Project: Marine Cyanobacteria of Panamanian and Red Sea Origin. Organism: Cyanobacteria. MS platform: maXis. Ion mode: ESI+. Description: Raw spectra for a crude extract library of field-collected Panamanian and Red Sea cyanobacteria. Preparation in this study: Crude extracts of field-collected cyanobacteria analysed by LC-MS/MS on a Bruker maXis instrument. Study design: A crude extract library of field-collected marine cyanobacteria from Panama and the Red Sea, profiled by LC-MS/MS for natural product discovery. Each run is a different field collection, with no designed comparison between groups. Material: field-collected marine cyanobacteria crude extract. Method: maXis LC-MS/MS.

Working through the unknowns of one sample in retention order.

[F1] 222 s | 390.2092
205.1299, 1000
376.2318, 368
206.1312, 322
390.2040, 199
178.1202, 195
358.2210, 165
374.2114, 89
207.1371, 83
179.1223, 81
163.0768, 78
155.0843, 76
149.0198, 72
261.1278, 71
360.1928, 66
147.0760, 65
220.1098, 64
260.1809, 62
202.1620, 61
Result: Tentative composition C22H32NO3S+. This spectrum alone may not be enough to confirm it. Some main peaks are unassigned, so the spectrum may be mixed.

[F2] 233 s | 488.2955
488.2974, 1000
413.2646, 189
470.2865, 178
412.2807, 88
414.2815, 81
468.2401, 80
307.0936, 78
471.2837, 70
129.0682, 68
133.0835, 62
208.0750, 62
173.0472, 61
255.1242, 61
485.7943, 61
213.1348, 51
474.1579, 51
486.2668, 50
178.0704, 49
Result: Tentative composition C26H43NNaO6+. This scan alone may not settle the call. Confidence 0.89.
Peak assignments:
- 488.2974 = C26H43NNaO6+ precursor
- 470.2865 = C26H41NNaO5+ loss of H2O
- 413.2646 = C24H38NaO4+ loss of C2H5NO2
- 255.1242 = C13H19O5+
- 178.0704 = C6H12NO5+

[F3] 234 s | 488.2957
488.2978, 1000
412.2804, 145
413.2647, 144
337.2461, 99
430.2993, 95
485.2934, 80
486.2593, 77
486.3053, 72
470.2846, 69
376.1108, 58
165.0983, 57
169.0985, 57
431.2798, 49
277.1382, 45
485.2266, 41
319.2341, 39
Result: Tentatively glycocholic acid, CC(CCC(=O)NCC(=O)O)C1CCC2C3C(O)CC4CC(O)CCC4(C)C3CC(O)C12C or a related isomer (C26H43NO6, [M+Na]+). Likely class: Steroids and steroid derivatives. Confidence 0.51.
Peak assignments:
- 488.2978 = C26H43NNaO6+ precursor
- 470.2846 = C26H41NNaO5+ loss of H2O
- 430.2993 = C26H40NO4+ loss of H3NaO2
- 413.2647 = C24H38NaO4+ loss of C2H5NO2
- 277.1382 = C14H22NaO4+

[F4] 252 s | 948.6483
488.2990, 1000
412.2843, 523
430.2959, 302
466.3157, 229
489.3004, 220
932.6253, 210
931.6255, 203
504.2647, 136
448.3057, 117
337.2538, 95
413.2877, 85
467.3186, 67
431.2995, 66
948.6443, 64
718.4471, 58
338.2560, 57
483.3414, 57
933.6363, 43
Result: Tentatively glycocholic acid, CC(CCC(=O)NCC(=O)O)C1CCC2C3C(O)CC4CC(O)CCC4(C)C3CC(O)C12C or a related isomer (C26H43NO6, [2M+NH4]+). Another ion of the same compound would help confirm this. Confidence 0.53.
Peak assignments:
- 948.6443 = C52H90N3O12+ precursor
- 932.6253 = C51H86N3O12+ loss of CH4
- 931.6255 = C52H87N2O12+ loss of NH3
- 337.2538 = C24H33O+

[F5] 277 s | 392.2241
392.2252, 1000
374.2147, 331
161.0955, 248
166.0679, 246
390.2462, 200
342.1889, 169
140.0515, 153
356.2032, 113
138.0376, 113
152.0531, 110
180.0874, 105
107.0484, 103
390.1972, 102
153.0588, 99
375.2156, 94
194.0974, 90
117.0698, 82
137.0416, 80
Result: Tentative composition C22H34NO3S+. Confidence 0.70.
Peak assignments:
- 392.2252 = C22H34NO3S+ precursor
- 374.2147 = C22H32NO2S+ loss of H2O
- 356.2032 = C22H30NOS+ loss of 2 H2O
- 342.1889 = C21H28NOS+ loss of CH6O2
- 194.0974 = C14H12N+ loss of C8H22O3S
- 166.0679 = C9H12NS+
- 161.0955 = C11H13O+
- 153.0588 = C5H13O3S+
- 152.0531 = C8H10NS+
- 140.0515 = C7H10NS+
- 138.0376 = C7H8NS+
- 137.0416 = C8H9S+
- 117.0698 = C9H9+
- 107.0484 = C7H7O+

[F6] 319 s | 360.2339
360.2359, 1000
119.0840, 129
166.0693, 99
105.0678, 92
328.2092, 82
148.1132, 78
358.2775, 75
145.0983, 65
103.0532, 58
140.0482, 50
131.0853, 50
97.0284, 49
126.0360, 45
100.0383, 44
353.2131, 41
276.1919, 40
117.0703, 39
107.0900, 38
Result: Tentative composition C22H34NOS+. Confidence 0.58.
Peak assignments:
- 360.2359 = C22H34NOS+ precursor
- 328.2092 = C21H30NS+ loss of CH4O
- 166.0693 = C9H12NS+ loss of C13H22O
- 148.1132 = C10H14N+
- 140.0482 = C10H6N+
- 131.0853 = C10H11+
- 126.0360 = C6H8NS+
- 119.0840 = C9H11+
- 117.0703 = C9H9+
- 103.0532 = C8H7+
Chance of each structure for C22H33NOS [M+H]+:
- Curacin D, C=CCC(CCC=CC=CCCC=CC1CSC(C2CC2C)=N1)OC (0.48)
- none of these (0.52)

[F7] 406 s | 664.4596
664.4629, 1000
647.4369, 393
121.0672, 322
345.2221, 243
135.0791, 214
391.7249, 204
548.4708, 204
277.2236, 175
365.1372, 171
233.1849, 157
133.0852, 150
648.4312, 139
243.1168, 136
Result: Ion formula C34H66NO11+; adduct and structure open. Likely class: Benzene and substituted derivatives. This scan alone may not settle the call. Confidence 0.92.
Peak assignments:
- 664.4629 = C34H66NO11+ precursor
- 648.4312 = C33H62NO11+ loss of CH4
- 647.4369 = C34H63O11+ loss of NH3
- 345.2221 = C25H29O+
- 243.1168 = C19H15+
- 135.0791 = C9H11O+
- 133.0852 = C6H13O3+

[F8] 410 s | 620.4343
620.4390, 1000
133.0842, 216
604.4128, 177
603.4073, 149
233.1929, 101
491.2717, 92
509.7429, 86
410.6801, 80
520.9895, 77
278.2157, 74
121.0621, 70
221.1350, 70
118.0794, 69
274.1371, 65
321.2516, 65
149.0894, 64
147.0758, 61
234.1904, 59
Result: Ion formula C32H62NO10+; adduct and structure open. Likely class: Benzene and substituted derivatives. This scan alone may not settle the call. Confidence 0.95.
Peak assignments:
- 620.4390 = C32H62NO10+ precursor
- 604.4128 = C31H58NO10+ loss of CH4
- 603.4073 = C32H59O10+ loss of NH3
- 221.1350 = C17H17+
- 133.0842 = C6H13O3+

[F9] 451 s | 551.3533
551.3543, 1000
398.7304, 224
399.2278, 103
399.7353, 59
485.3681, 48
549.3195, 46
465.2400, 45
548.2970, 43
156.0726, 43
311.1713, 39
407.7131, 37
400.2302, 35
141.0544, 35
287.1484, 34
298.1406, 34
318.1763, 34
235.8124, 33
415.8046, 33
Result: Tentative composition C31H51O8+. This scan alone may not settle the call.

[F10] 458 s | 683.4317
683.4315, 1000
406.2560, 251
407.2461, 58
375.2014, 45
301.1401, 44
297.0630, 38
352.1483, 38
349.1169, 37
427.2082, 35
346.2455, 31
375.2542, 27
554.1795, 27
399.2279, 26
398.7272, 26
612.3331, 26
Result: Tentative composition C35H64NaO11+. Another ion of the same compound would help confirm this. Confidence 0.68.
Peak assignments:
- 683.4315 = C35H64NaO11+ precursor
- 297.0630 = C13H13O8+

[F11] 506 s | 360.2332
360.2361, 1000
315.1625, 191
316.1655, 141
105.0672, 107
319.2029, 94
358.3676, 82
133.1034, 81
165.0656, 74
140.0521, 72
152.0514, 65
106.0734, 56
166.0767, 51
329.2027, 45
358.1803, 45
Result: Tentative composition C22H34NOS+. This scan alone may not settle the call.

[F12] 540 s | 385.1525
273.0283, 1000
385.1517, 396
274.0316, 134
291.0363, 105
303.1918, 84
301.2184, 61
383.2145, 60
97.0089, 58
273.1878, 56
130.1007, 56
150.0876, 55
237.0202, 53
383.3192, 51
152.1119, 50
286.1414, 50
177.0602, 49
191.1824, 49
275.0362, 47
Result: Likely 2-Ethylhexyl diphenyl phosphate, CCCCC(CC)COP(=O)(Oc1ccccc1)Oc1ccccc1 (C20H27O4P, [M+Na]+). Likely class: Organic phosphoric acids and derivatives. Confidence 0.80.
Peak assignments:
- 385.1517 = C20H27NaO4P+ precursor
- 273.0283 = C12H11NaO4P+ loss of C8H16
Chance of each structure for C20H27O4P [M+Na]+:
- 2-Ethylhexyl diphenyl phosphate, CCCCC(CC)COP(=O)(Oc1ccccc1)Oc1ccccc1 (0.80)
- none of these (0.20)

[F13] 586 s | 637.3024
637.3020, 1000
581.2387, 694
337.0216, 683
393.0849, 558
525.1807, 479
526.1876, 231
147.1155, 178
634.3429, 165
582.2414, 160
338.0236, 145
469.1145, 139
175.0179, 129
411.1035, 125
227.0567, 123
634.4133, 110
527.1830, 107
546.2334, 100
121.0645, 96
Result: Tentative composition C33H51O8P2+. Confidence 0.58.
Peak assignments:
- 637.3020 = C33H51O8P2+ precursor
- 581.2387 = C29H43O8P2+ loss of C4H8
- 525.1807 = C25H35O8P2+ loss of C8H16
- 469.1145 = C21H27O8P2+ loss of C12H24
- 393.0849 = C15H23O8P2+
- 147.1155 = C11H15+
- 121.0645 = C8H9O+
Chance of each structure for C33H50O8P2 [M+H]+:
- CC(C)(C)c1ccc(OP2(=O)OCC3(CO2)COP(=O)(Oc2ccc(C(C)(C)C)cc2C(C)(C)C)OC3)c(C(C)(C)C)c1 (0.47)
- none of these (0.53)

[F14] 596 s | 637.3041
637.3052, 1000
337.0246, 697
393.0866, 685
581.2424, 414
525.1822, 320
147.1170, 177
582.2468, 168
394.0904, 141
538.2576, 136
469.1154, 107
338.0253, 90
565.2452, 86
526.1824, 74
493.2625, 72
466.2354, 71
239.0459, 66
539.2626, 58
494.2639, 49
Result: Tentative composition C33H51O8P2+. Confidence 0.58.
Peak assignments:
- 637.3052 = C33H51O8P2+ precursor
- 581.2424 = C29H43O8P2+ loss of C4H8
- 565.2452 = C29H43O7P2+ loss of C4H8O
- 525.1822 = C25H35O8P2+ loss of C8H16
- 469.1154 = C21H27O8P2+ loss of C12H24
- 393.0866 = C15H23O8P2+
- 147.1170 = C11H15+
Chance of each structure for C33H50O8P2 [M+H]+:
- CC(C)(C)c1ccc(OP2(=O)OCC3(CO2)COP(=O)(Oc2ccc(C(C)(C)C)cc2C(C)(C)C)OC3)c(C(C)(C)C)c1 (0.47)
- none of these (0.53)

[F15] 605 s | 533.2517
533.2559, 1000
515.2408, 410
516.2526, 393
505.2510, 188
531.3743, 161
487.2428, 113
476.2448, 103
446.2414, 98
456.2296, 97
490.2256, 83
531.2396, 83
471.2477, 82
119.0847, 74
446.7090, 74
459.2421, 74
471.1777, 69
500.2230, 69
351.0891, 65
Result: Likely siloxane background ion. This scan alone may not settle the call. Confidence 0.92.

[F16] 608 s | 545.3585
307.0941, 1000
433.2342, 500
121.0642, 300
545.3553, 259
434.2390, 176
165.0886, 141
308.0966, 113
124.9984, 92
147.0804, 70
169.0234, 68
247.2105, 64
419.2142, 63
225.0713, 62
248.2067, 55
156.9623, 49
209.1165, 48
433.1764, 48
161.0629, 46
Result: Tentative composition C29H54O7P+. Confidence 0.64.
Peak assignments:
- 545.3553 = C29H54O7P+ precursor
- 433.2342 = C21H38O7P+ loss of C8H16
- 307.0941 = C12H20O7P+
- 209.1165 = C12H17O3+
- 147.0804 = C10H11O+
- 124.9984 = C2H6O4P+
- 121.0642 = C8H9O+
Chance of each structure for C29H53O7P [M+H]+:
- CCCCCCCCCCCCCCCCCOP(=O)(O)OCCOCCOCCOc1ccccc1 (0.38)
- none of these (0.62)

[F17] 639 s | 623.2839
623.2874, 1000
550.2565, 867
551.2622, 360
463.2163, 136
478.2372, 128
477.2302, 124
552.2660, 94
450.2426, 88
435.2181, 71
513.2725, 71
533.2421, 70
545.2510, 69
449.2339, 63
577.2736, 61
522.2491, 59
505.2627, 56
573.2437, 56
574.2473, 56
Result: Ion C36H39N4O6+, likely [M+H]+ of C36H38N4O6; structure open. Likely class: Tetrapyrroles and derivatives. This scan alone may not settle the call. Confidence 0.87.
Peak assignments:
- 623.2874 = C36H39N4O6+ precursor
- 550.2565 = C35H36NO5+ loss of CH3N3O
- 545.2510 = C34H33N4O3+ loss of C2H6O3
- 477.2302 = C30H29N4O2+ loss of C6H10O4

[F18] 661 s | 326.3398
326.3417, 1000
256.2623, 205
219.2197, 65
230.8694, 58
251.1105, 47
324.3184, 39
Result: Tentative composition C21H44NO+. This scan alone may not settle the call.

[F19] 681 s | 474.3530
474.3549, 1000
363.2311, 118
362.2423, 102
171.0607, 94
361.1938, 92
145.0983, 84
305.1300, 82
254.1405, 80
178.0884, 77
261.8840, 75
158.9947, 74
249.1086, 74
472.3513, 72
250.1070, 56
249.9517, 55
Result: Tentative composition C29H48NO4+. This scan alone may not settle the call.

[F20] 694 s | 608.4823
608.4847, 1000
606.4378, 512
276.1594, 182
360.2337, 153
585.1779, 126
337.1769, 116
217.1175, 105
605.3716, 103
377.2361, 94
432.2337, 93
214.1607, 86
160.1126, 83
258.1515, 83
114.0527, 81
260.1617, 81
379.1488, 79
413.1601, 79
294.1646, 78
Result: Tentative composition C34H67NNaO6+. Another ion of the same compound would help confirm this.

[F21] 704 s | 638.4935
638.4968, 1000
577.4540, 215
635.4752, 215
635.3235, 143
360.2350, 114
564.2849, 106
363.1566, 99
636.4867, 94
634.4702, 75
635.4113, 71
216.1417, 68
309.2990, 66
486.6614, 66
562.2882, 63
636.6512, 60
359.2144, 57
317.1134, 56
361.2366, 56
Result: Ion formula C35H69NNaO7+; adduct and structure open. Another ion of the same compound would help confirm this.

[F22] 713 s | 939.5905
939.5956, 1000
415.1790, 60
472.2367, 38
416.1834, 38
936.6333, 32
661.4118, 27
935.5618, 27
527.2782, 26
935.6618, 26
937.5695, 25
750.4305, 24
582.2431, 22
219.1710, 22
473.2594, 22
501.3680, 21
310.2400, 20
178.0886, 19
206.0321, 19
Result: Tentatively CC(C)(C)c1cc(CCC(=O)OCC(CO)(COC(=O)CCc2cc(C(C)(C)C)c(O)c(C(C)(C)C)c2)COC(=O)CCc2cc(C(C)(C)C)c(O)c(C(C)(C)C)c2)cc(C(C)(C)C)c1O or a related isomer (C56H84O10, [M+Na]+). This scan alone may not settle the call. Confidence 0.51.
Peak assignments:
- 939.5956 = C56H84NaO10+ precursor
- 415.1790 = C23H27O7+
- 219.1710 = C13H24NaO+
Chance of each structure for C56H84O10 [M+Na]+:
- CC(C)(C)c1cc(CCC(=O)OCC(CO)(COC(=O)CCc2cc(C(C)(C)C)c(O)c(C(C)(C)C)c2)COC(=O)CCc2cc(C(C)(C)C)c(O)c(C(C)(C)C)c2)cc(C(C)(C)C)c1O (0.31)
- COCC(COC(=O)CCc1cc(C(C)C)c(O)c(C(C)(C)C)c1)(COC(=O)CCc1cc(C(C)(C)C)c(O)c(C(C)(C)C)c1)COC(=O)CCc1cc(C(C)(C)C)c(O)c(C(C)(C)C)c1 (0.05)
- none of these (0.64)

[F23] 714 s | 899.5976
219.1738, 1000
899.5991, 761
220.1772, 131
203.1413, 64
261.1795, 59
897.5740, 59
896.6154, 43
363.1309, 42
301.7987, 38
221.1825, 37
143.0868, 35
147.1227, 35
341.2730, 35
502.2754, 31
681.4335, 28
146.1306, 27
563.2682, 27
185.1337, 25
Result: Tentative composition C56H83O9+. Confidence 0.67.
Peak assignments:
- 899.5991 = C56H83O9+ precursor
- 219.1738 = C15H23O+
- 203.1413 = C14H19O+
Chance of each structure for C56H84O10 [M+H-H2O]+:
- CC(C)(C)c1cc(CCC(=O)OCC(CO)(COC(=O)CCc2cc(C(C)(C)C)c(O)c(C(C)(C)C)c2)COC(=O)CCc2cc(C(C)(C)C)c(O)c(C(C)(C)C)c2)cc(C(C)(C)C)c1O (0.32)
- none of these (0.68)

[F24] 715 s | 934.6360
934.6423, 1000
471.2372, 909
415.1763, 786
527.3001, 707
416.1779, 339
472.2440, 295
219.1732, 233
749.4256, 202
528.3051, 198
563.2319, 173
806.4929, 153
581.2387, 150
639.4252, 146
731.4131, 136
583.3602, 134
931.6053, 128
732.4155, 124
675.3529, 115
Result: Tentative composition C56H88NO10+. Another ion of the same compound would help confirm this. Confidence 0.80.
Peak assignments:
- 934.6423 = C56H88NO10+ precursor
- 749.4256 = C44H61O10+ loss of C12H27N
- 639.4252 = C39H59O7+
- 583.3602 = C35H51O7+
- 581.2387 = C32H37O10+
- 527.3001 = C31H43O7+
- 472.2440 = C30H34NO4+
- 415.1763 = C23H27O7+
- 219.1732 = C15H23O+

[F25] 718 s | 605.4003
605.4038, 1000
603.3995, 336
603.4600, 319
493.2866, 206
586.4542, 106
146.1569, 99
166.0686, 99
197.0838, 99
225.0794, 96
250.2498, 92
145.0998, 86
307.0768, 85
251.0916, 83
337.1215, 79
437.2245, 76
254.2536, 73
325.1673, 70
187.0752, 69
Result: Tentative composition C33H58NaO8+. This scan alone may not settle the call.
